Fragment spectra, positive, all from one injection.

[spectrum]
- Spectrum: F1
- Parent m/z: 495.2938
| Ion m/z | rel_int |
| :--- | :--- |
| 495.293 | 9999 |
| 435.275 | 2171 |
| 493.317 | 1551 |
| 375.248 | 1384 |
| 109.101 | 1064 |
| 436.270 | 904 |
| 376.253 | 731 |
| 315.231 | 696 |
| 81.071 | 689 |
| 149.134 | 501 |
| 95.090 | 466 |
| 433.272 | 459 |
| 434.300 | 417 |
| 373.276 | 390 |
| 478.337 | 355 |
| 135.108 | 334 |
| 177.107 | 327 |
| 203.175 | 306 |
Tentative composition C25H44NaO8+. This scan alone may not settle the call. Eluted at 6.7 min.

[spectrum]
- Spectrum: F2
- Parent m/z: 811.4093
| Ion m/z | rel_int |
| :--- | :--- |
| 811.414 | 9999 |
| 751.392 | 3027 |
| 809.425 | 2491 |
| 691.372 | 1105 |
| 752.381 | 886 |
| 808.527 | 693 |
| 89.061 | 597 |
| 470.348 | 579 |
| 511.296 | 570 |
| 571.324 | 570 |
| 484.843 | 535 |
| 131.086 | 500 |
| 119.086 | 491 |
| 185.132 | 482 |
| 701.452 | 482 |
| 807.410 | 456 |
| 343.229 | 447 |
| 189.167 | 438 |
Tentative composition C39H64NaO16+. Eluted at 6.7 min.

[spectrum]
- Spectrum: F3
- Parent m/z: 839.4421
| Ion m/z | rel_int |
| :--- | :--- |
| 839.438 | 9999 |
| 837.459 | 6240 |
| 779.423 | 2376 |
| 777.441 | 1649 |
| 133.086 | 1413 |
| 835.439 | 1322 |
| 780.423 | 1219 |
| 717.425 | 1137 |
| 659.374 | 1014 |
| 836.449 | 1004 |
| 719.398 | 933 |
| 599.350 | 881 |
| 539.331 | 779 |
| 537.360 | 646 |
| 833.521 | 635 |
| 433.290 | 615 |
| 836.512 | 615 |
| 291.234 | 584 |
Tentative composition C41H68NaO16+. This scan alone may not settle the call. Eluted at 6.7 min.

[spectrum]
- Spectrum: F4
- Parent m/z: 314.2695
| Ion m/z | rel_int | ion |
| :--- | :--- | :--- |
| 76.040 | 9999 | C2H6NO2+ |
| 239.240 | 4084 |  |
| 314.268 | 3188 | precursor |
| 298.313 | 2235 |  |
| 81.073 | 1520 |  |
| 240.241 | 1163 |  |
| 149.055 | 998 |  |
| 109.103 | 954 |  |
| 123.113 | 939 |  |
| 268.303 | 715 |  |
| 280.299 | 715 |  |
| 165.128 | 701 | C11H17O+ loss of C7H19NO2 |
| 95.088 | 685 |  |
| 131.075 | 611 |  |
| 312.326 | 566 |  |
| 295.078 | 492 |  |
| 199.900 | 477 |  |
| 242.109 | 477 |  |
[M+H]+ of C18H35NO3; a weak lead is N-palmitoylglycine, CCCCCCCCCCCCCCCC(=O)NCC(=O)O or something close to it. Likely class: Carboxylic acids and derivatives. Confidence 0.58. Eluted at 6.8 min.
Structure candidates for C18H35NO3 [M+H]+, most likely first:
58% N-palmitoylglycine, CCCCCCCCCCCCCCCC(=O)NCC(=O)O
42% other

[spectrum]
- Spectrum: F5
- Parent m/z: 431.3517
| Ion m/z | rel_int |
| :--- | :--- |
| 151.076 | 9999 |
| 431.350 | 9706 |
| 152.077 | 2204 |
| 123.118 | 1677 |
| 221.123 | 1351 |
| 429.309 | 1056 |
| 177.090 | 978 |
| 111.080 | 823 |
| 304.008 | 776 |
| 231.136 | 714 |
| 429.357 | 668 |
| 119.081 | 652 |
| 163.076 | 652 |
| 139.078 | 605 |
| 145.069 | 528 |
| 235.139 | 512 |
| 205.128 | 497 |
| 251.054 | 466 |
Tentative formulas, best first: C28H47O3+ (score 0.25, explains 30%). By mass alone: 123.118 C9H15+. Eluted at 6.8 min.

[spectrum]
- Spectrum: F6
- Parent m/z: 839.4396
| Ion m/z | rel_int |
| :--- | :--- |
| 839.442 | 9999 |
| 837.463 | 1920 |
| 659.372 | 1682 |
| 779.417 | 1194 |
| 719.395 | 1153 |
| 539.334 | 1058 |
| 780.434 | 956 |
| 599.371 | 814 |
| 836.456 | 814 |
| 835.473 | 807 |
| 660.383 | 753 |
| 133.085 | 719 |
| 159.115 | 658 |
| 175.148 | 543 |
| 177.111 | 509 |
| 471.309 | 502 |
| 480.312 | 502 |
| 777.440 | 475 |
Tentative composition C41H68NaO16+. This scan alone may not settle the call. Eluted at 6.8 min.

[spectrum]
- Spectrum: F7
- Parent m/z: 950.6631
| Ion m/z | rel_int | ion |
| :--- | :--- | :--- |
| 255.233 | 9999 | C16H31O2+ |
| 950.656 | 4716 | precursor |
| 133.087 | 1456 | C6H13O3+ |
| 256.231 | 1158 |  |
| 89.060 | 707 | C4H9O2+ |
| 895.461 | 541 |  |
| 221.141 | 520 |  |
| 947.585 | 520 |  |
| 727.410 | 437 |  |
| 595.333 | 402 |  |
[M+NH4]+ of C46H92O18; a weak lead is CCCCCCCCCCCCCC(=O)OCCOCCOCCOCCOCCOCCOCCOCCOCCOCCOCCOCCOCCOCCOCCOCCO or something close to it. Likely class: Fatty Acyls. This scan alone may not settle the call. Confidence 0.70. Eluted at 6.8 min.
Structure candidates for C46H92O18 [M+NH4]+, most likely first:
70% CCCCCCCCCCCCCC(=O)OCCOCCOCCOCCOCCOCCOCCOCCOCCOCCOCCOCCOCCOCCOCCOCCO
30% other

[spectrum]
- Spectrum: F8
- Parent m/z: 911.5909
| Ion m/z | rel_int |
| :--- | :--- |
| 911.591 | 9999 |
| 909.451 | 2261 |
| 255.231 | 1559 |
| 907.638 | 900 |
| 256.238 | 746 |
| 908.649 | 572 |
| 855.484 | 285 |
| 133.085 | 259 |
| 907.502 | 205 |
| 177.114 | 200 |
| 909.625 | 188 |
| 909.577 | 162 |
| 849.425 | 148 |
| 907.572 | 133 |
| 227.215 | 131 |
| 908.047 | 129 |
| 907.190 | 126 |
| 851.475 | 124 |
Tentative composition C44H88NaO17+. Eluted at 6.8 min.

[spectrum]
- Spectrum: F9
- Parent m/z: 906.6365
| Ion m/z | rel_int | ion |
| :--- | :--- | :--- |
| 255.233 | 9999 | C16H31O2+ |
| 906.638 | 4113 | precursor |
| 256.236 | 2101 |  |
| 133.085 | 1166 |  |
| 89.060 | 700 | C4H9O2+ |
| 849.428 | 474 |  |
| 903.567 | 434 |  |
Tentative composition C44H92NO17+. This ion alone may not settle the call. Confidence 0.77. Eluted at 6.8 min.

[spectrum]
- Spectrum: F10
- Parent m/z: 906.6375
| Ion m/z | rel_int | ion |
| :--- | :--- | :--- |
| 255.233 | 9999 | C16H31O2+ |
| 906.636 | 3669 | precursor |
| 256.234 | 1362 |  |
| 133.088 | 913 |  |
| 89.060 | 862 | C4H9O2+ |
| 177.113 | 522 | C8H17O4+ |
Tentative composition C44H92NO17+. This ion alone may not settle the call. Confidence 0.75. Eluted at 6.8 min.

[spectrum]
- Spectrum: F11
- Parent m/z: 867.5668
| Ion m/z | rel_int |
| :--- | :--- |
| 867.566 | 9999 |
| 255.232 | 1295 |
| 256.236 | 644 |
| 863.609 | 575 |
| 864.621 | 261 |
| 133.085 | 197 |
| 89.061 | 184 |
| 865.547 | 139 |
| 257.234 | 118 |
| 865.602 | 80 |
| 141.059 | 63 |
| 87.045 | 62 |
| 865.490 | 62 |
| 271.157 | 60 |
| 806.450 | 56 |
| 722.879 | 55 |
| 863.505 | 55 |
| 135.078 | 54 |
Tentative composition C42H84NaO16+. This ion alone may not settle the call. Eluted at 6.8 min.

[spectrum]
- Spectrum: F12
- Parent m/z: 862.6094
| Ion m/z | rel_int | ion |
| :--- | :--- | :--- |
| 255.232 | 9999 | C16H31O2+ |
| 862.611 | 5082 | precursor |
| 256.237 | 1813 |  |
| 89.060 | 710 | C4H9O2+ |
| 133.087 | 655 | C6H13O3+ |
| 177.112 | 530 | C8H17O4+ |
[M+NH4]+ of C42H84O16; probably CCCCCCCCCCCCCC(=O)OCCOCCOCCOCCOCCOCCOCCOCCOCCOCCOCCOCCOCCOCCO or a near isomer. Likely class: Fatty Acyls. Confidence 0.78. Eluted at 6.8 min.
Structure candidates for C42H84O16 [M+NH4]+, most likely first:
78% CCCCCCCCCCCCCC(=O)OCCOCCOCCOCCOCCOCCOCCOCCOCCOCCOCCOCCOCCOCCO
22% other

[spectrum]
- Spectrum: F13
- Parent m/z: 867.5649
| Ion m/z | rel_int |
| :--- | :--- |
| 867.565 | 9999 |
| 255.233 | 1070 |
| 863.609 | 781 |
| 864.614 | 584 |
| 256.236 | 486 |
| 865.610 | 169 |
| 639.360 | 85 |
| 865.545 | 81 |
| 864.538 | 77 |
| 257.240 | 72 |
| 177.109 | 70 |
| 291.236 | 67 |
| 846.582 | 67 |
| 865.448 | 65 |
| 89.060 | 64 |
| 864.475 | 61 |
Tentative composition C42H84NaO16+. This ion alone may not settle the call. Eluted at 6.8 min.

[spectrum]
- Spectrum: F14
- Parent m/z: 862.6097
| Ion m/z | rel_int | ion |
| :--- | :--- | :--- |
| 255.233 | 9999 | C16H31O2+ |
| 862.609 | 5458 | precursor |
| 256.236 | 1756 |  |
| 133.087 | 887 | C6H13O3+ |
| 89.060 | 621 | C4H9O2+ |
[M+NH4]+ of C42H84O16; probably CCCCCCCCCCCCCC(=O)OCCOCCOCCOCCOCCOCCOCCOCCOCCOCCOCCOCCOCCOCCO or a near isomer. Likely class: Fatty Acyls. Confidence 0.78. Eluted at 6.8 min.
Structure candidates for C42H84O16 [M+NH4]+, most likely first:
78% CCCCCCCCCCCCCC(=O)OCCOCCOCCOCCOCCOCCOCCOCCOCCOCCOCCOCCOCCOCCO
22% other

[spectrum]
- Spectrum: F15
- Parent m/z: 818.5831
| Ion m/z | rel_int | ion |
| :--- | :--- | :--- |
| 255.233 | 9999 | C16H31O2+ |
| 818.583 | 3803 | precursor |
| 256.235 | 1966 |  |
| 133.087 | 721 | C6H13O3+ |
| 89.060 | 641 | C4H9O2+ |
[M+NH4]+ of C40H80O15; probably CCCCCCCCCCCCCC(=O)OCCOCCOCCOCCOCCOCCOCCOCCOCCOCCOCCOCCOCCO or a near isomer. Likely class: Fatty Acyls. Confidence 0.78. Eluted at 6.8 min.
Structure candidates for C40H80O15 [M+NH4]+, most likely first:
78% CCCCCCCCCCCCCC(=O)OCCOCCOCCOCCOCCOCCOCCOCCOCCOCCOCCOCCOCCO
22% other

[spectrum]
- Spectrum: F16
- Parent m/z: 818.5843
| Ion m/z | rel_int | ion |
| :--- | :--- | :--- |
| 255.233 | 9999 | C16H31O2+ |
| 818.584 | 7870 | precursor |
| 256.236 | 1806 |  |
| 133.086 | 920 | C6H13O3+ |
| 89.061 | 799 | C4H9O2+ |
| 801.554 | 577 |  |
[M+NH4]+ of C40H80O15; probably CCCCCCCCCCCCCC(=O)OCCOCCOCCOCCOCCOCCOCCOCCOCCOCCOCCOCCOCCO or a near isomer. Likely class: Fatty Acyls. Confidence 0.78. Eluted at 6.8 min.
Structure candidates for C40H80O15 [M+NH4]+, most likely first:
78% CCCCCCCCCCCCCC(=O)OCCOCCOCCOCCOCCOCCOCCOCCOCCOCCOCCOCCOCCO
22% other

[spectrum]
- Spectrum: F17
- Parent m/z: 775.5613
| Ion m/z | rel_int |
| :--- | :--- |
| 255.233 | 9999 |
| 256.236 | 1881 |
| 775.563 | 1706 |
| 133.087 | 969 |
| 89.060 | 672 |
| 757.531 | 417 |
Tentative composition C39H81O14+. The selected precursor is its M+2 isotope peak. Confidence 0.62. Eluted at 6.8 min.

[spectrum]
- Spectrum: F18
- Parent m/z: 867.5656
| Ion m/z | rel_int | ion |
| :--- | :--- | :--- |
| 867.566 | 9999 | precursor |
| 255.234 | 1401 | C16H31O2+ |
| 256.237 | 590 |  |
| 863.617 | 424 |  |
| 133.086 | 408 | C6H13O3+ |
| 864.612 | 282 |  |
| 89.061 | 186 |  |
| 639.347 | 152 |  |
| 865.611 | 139 |  |
| 866.012 | 83 |  |
| 227.196 | 79 |  |
| 257.240 | 74 |  |
| 865.506 | 73 |  |
| 87.047 | 67 |  |
| 865.064 | 67 |  |
| 117.094 | 63 |  |
| 865.558 | 63 |  |
| 221.134 | 61 | C17H17+ |
[M+Na]+ of C42H84O16; probably CCCCCCCCCCCCCC(=O)OCCOCCOCCOCCOCCOCCOCCOCCOCCOCCOCCOCCOCCOCCO or a near isomer. Likely class: Fatty Acyls. This ion alone may not settle the call. Confidence 0.73. Eluted at 6.8 min.

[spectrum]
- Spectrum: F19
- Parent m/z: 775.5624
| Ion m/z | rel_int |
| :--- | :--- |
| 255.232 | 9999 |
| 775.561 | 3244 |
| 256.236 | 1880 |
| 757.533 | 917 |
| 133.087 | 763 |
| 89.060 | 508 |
Tentative composition C39H81O14+. The selected precursor is its M+2 isotope peak. Confidence 0.62. Eluted at 6.8 min.

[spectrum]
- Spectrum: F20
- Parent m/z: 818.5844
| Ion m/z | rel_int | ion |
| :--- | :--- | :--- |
| 255.232 | 9999 | C16H31O2+ |
| 818.581 | 3908 |  |
| 256.236 | 1719 |  |
| 133.086 | 1211 | C6H13O3+ |
| 89.060 | 742 | C4H9O2+ |
[M+NH4]+ of C40H80O15; probably CCCCCCCCCCCCCC(=O)OCCOCCOCCOCCOCCOCCOCCOCCOCCOCCOCCOCCOCCO or a near isomer. Likely class: Fatty Acyls. Confidence 0.78. Eluted at 6.8 min.
Structure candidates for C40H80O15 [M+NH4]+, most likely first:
78% CCCCCCCCCCCCCC(=O)OCCOCCOCCOCCOCCOCCOCCOCCOCCOCCOCCOCCOCCO
22% other

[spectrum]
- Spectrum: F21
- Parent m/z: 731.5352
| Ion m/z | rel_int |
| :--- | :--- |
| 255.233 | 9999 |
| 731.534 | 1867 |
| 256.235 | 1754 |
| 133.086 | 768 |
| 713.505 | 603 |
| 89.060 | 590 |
Tentative formulas, best first: C46H71N2O5+ (score 0.09, explains 76%). By mass alone: 133.086 C6H13O3+, 89.060 C4H9O2+. Eluted at 6.8 min.

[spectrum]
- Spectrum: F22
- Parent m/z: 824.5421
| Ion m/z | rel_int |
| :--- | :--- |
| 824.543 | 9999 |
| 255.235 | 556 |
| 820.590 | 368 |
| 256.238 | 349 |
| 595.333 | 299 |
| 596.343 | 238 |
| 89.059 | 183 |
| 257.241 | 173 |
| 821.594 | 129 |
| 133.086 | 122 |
By mass alone: 133.086 C6H13O3+, 89.059 C4H9O2+. Often a marker: 133.086 (polyethylene glycol unit), 89.059 (polyethylene glycol unit); isomers are possible. Eluted at 6.8 min.

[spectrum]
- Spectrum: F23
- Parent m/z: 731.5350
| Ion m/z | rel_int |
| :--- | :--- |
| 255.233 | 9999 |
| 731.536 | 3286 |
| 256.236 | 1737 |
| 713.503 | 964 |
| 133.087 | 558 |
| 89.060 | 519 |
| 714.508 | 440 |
Tentative formulas, best first: C39H76N2O8P+ (score 0.76, explains 71%). The first would be C39H75N2O8P as [M+H]+. By mass alone: 89.060 C4H9O2+. Eluted at 6.9 min.

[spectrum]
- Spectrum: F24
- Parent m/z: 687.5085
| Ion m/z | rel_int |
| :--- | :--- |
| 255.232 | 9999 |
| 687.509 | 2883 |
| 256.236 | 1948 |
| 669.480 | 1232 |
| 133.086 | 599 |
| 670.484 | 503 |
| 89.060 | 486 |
Tentative composition C35H73O12+. The selected precursor is its M+2 isotope peak. Confidence 0.69. Eluted at 6.9 min.

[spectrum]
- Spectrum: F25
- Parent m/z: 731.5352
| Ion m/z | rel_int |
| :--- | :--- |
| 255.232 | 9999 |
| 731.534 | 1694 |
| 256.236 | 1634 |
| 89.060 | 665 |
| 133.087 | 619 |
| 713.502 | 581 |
By mass alone: 133.087 C6H13O3+, 89.060 C4H9O2+. Eluted at 6.9 min.

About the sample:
Organism or sample type: Homo sapiens
MS platform: maXis impact HD
Preparation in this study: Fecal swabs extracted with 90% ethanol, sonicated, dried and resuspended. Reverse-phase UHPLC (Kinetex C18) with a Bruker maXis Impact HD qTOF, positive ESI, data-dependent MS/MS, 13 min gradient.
Extract: 90% ethanol-water
Material: stool (fecal swab)
Method: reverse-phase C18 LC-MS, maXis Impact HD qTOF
Title: American Gut Phase 1 - Metabolomics
